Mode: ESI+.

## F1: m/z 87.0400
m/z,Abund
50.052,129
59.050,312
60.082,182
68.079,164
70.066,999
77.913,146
No annotation. Retention time: 2.9 min.

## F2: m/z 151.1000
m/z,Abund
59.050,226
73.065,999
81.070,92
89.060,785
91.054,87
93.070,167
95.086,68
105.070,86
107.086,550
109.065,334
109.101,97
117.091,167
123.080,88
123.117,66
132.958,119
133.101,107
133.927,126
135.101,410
Small ions: 109.101 C8H13+, 107.086 C8H11+, 105.070 C8H9+, 95.086 C7H11+, 93.070 C7H9+, 91.054 C7H7+, 81.070 C6H9+. Retention time: 2.9 min.

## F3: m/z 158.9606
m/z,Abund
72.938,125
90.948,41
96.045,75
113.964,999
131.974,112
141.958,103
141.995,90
Likely inorganic or metal-containing ion. Retention time: 3.0 min.

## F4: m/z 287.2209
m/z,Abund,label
69.070,271,C5H9+
91.055,78,C7H7+
95.049,130,C6H7O+
107.049,284,C7H7O+
111.117,231,C8H15+
119.085,999,C9H11+
135.080,293,C9H11O+
268.977,370,
269.979,42,
[M+H]+ of C16H30O4, probably 2,2,4-Trimethyl-1,3-pentadienol diisobutyrate, CC(C)C(=O)OCC(C)(C)C(OC(=O)C(C)C)C(C)C. Retention time: 2.9 min.
Possible structures for C16H30O4 [M+H]+ (probability): 2,2,4-Trimethyl-1,3-pentadienol diisobutyrate, CC(C)C(=O)OCC(C)(C)C(OC(=O)C(C)C)C(C)C: 0.80 | other: 0.20

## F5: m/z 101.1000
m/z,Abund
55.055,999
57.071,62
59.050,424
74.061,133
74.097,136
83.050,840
No annotation. Retention time: 2.9 min.

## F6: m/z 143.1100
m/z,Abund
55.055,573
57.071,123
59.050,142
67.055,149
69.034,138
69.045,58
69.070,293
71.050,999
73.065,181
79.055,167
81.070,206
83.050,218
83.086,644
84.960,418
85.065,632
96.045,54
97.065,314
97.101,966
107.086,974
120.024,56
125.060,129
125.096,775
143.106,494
No confident match or formula. Retention time: 3.0 min.

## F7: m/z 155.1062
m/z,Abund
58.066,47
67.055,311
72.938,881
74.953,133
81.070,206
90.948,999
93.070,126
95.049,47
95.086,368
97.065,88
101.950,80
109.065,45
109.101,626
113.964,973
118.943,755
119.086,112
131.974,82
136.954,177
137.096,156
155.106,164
C9H15O2+; most likely C9H14O2 as [M+H]+. No structure assigned. Much of the strong signal is not assigned to this ion. Retention time: 2.8 min.

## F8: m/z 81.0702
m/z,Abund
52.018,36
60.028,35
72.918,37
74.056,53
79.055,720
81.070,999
The ion is C6H9+. A better scan would help confirm this. Retention time: 3.0 min.

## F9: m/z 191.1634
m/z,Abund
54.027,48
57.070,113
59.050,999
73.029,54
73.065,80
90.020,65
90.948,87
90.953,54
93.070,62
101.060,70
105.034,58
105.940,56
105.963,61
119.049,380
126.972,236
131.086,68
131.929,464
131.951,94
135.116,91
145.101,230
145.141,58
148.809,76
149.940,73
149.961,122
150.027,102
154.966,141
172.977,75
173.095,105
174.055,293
C10H23O3+; most likely C10H22O3 as [M+H]+. No structure assigned. Much of the strong signal is not assigned to this ion. Retention time: 3.0 min.

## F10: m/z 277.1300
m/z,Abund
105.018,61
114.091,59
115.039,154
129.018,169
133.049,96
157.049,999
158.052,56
Small ions: 115.039 C5H7O3+, 105.018 C3H5O4+. Retention time: 2.8 min.

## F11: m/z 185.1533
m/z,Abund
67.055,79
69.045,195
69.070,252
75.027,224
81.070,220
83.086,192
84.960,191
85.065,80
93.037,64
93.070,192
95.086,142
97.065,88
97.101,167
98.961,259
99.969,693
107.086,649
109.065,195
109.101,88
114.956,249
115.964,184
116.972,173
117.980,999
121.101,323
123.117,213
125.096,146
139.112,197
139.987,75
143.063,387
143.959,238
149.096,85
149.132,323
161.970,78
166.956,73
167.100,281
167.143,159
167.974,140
C11H21O2+; most likely C11H20O2 as [M+H]+. No structure assigned. Much of the strong signal is not assigned to this ion. Retention time: 2.9 min.

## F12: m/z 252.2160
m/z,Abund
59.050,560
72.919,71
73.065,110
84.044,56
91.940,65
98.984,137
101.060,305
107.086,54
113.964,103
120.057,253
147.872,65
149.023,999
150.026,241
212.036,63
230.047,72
Unassigned. Retention time: 3.0 min.

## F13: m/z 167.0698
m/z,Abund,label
67.055,116,C5H7+
71.050,43,C4H7O+ loss of C5H4O2
79.055,54,C6H7+ loss of C3H4O3
81.070,244,C6H9+ loss of C3H2O3
89.060,159,
91.055,57,C7H7+ loss of C2H4O3
93.070,336,C7H9+ loss of C2H2O3
95.086,139,C7H11+ loss of C2O3
105.070,52,C8H9+ loss of CH2O3
107.086,999,
108.089,42,
109.029,43,C6H5O2+ loss of C3H6O
109.065,272,C7H9O+ loss of C2H2O2
109.101,355,
111.080,50,C7H11O+ loss of C2O2
123.081,128,C8H11O+ loss of CO2
123.117,474,
128.951,185,
133.101,242,
133.927,55,
151.098,49,
151.112,287,
C9H11O3+; most likely C9H10O3 as [M+H]+. No structure assigned. Retention time: 2.9 min.

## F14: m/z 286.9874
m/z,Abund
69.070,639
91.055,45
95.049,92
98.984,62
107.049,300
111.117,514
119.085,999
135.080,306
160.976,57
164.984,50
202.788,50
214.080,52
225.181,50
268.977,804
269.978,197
Formula candidates: C9H13BrNaO4+ (score 0.30, explains 65%). Precursor loses H2O to 268.977. Small ions: 69.070 C5H9+. Retention time: 2.8 min.

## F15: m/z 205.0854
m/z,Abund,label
57.071,125,C4H9+
87.045,140,C4H7O2+
141.959,41,
149.023,999,C8H5O3+ loss of C4H8
163.940,212,
Ion formula probably C12H13O3+. A better scan would help confirm this. Retention time: 2.9 min.

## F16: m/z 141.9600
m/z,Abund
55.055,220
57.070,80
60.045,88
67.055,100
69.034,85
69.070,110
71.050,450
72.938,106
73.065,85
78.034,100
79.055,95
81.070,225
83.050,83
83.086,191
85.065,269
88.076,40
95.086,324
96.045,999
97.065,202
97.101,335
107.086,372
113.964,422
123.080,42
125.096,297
No confident match or formula. Retention time: 2.9 min.

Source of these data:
Organisms in the study include: Bacteria, Fungi
Acquired on: Q Exactive Plus
Sample: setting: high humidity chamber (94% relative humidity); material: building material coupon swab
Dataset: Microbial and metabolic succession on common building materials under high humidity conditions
Tags: metabolomics, built environment
MassIVE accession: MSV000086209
